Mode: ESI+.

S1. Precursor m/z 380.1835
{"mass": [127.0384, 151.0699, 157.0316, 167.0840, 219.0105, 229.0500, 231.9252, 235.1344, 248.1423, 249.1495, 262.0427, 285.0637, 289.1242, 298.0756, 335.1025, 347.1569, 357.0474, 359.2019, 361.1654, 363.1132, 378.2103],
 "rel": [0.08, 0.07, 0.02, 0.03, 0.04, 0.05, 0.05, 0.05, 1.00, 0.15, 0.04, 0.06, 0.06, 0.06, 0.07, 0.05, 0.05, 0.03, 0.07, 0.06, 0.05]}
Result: [M+H]+ of C18H25N3O6; best candidate, uncertain: CCCCCC(=O)Cc1cnc2ccn(C3OC(CO)C(O)C3O)c(=O)n12. This scan alone may not settle the call. Confidence 0.53. Retention time: 3.2 min.
Fragment ions: 249.1495 C15H21O3+; 248.1423 C15H20O3+•; 235.1344 C14H19O3+; 127.0384 C6H7O3+
Possible structures for C18H25N3O6 [M+H]+ (probability): CCCCCC(=O)Cc1cnc2ccn(C3OC(CO)C(O)C3O)c(=O)n12, p=0.53; none of these, p=0.47

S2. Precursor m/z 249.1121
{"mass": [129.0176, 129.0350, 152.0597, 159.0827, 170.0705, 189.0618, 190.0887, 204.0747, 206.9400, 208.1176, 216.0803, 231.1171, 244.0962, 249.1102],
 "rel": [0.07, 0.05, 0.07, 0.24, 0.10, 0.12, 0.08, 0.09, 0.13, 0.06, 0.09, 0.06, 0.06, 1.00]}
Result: Ion formula C14H17O4+; adduct and structure open. This scan alone may not settle the call. Retention time: 2.9 min.

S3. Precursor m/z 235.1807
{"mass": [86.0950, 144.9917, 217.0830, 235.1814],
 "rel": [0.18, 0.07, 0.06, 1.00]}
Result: Ion formula C14H23N2O+; adduct and structure open. This scan alone may not settle the call. Retention time: 3.0 min.

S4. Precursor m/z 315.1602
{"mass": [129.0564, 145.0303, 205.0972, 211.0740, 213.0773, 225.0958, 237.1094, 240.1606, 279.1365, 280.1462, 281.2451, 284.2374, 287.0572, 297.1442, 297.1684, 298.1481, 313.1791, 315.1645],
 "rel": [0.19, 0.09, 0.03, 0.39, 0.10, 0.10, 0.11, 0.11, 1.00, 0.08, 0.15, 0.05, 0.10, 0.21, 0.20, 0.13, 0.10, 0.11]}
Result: C19H23O4+; most likely C19H22O4 as [M+H]+. No structure assigned. This scan alone may not settle the call. Confidence 0.77. Retention time: 2.9 min.
Fragment ions: 279.1365 C19H19O2+ (loss of 2 H2O); 211.0740 C14H11O2+

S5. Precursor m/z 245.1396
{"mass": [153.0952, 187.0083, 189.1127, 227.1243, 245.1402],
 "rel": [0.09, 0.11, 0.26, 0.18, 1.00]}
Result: Best ion formula, uncertain: C12H21O5+. This scan alone may not settle the call. Retention time: 3.2 min.

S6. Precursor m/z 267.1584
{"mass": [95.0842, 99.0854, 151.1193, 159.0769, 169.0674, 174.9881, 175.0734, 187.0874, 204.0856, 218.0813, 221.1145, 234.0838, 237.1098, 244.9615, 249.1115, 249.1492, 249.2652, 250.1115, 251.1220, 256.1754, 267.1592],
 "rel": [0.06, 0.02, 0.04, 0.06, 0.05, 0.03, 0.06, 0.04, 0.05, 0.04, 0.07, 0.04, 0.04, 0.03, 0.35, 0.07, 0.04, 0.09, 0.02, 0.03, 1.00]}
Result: Ion formula C15H23O4+; adduct and structure open. This scan alone may not settle the call. Retention time: 3.1 min.

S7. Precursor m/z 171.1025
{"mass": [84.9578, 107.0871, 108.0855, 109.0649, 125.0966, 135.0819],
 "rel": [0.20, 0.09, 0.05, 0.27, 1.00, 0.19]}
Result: C9H15O3+; most likely C9H14O3 as [M+H]+. No structure assigned. Confidence 0.83. Retention time: 3.3 min.
Fragment ions: 125.0966 C8H13O+ (loss of CH2O2); 109.0649 C7H9O+ (loss of C2H6O2)

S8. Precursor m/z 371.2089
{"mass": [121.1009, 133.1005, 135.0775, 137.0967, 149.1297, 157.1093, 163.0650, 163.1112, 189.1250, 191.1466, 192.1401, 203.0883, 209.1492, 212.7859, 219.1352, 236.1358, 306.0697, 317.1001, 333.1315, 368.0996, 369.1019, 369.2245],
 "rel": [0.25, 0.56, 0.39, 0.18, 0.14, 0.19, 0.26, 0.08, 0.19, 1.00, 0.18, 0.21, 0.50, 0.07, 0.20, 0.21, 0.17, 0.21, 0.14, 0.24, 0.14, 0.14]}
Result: Ion formula C19H31O7+; adduct and structure open. This scan alone may not settle the call. Much of the strong signal is not assigned to this ion. Retention time: 3.2 min.

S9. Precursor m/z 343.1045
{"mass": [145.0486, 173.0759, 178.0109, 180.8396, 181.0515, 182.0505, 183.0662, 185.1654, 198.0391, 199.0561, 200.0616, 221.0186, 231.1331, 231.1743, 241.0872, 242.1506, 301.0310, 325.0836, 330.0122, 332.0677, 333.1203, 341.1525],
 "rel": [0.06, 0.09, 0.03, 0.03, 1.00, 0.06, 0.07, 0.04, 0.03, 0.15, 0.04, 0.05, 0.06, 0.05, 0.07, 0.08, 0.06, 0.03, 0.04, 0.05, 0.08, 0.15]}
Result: Best ion formula, uncertain: C15H19O9+. This scan alone may not settle the call. Much of the strong signal is not assigned to this ion. Retention time: 3.0 min.

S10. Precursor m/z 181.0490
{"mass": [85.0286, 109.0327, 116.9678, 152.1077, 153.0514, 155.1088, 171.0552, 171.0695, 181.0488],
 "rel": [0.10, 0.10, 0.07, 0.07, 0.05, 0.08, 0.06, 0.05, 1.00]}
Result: C9H9O4+; most likely C9H8O4 as [M+H]+. No structure assigned. Retention time: 3.1 min.

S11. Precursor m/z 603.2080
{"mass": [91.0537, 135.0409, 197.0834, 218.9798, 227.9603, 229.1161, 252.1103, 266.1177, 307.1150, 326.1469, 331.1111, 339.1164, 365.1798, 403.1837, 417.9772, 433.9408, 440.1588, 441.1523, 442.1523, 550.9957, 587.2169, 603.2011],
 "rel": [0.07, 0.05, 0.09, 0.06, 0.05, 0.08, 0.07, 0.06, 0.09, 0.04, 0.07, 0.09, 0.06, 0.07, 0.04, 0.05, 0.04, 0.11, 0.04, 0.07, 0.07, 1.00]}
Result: Best ion formula, uncertain: C28H36NaO13+. This scan alone may not settle the call. Retention time: 3.2 min.

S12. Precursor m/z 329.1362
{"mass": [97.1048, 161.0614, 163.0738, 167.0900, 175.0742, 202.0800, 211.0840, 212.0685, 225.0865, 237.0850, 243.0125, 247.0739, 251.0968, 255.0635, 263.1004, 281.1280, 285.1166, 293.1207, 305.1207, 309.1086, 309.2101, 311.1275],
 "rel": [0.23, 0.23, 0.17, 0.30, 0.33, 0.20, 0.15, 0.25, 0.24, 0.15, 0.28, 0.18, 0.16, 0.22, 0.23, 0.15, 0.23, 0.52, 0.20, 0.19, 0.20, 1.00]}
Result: Ion formula C19H21O5+; adduct and structure open. This scan alone may not settle the call. Much of the strong signal is not assigned to this ion. Retention time: 3.2 min.

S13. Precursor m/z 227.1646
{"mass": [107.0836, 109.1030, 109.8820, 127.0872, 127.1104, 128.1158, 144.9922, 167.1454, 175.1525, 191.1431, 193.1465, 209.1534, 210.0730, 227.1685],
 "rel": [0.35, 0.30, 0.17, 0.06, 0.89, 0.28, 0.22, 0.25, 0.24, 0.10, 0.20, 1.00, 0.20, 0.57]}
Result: Losses from the precursor: H2O to 209.1534, 2 H2O to 191.1431. Retention time: 3.1 min.

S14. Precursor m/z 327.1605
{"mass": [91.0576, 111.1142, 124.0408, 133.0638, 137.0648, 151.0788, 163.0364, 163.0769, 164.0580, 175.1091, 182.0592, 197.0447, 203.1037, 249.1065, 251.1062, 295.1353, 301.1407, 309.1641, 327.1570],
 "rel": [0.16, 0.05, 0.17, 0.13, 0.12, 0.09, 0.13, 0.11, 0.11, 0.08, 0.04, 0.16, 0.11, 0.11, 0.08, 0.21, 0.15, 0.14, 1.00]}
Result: Best ion formula, uncertain: C20H23O4+. This scan alone may not settle the call. Retention time: 3.1 min.

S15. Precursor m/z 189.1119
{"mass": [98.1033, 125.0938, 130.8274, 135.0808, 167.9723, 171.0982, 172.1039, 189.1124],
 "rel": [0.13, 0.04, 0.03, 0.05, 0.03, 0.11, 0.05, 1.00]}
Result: Ion formula C9H17O4+; adduct and structure open. Retention time: 3.2 min.

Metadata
Species: Homo sapiens
MS platform: maXis
Study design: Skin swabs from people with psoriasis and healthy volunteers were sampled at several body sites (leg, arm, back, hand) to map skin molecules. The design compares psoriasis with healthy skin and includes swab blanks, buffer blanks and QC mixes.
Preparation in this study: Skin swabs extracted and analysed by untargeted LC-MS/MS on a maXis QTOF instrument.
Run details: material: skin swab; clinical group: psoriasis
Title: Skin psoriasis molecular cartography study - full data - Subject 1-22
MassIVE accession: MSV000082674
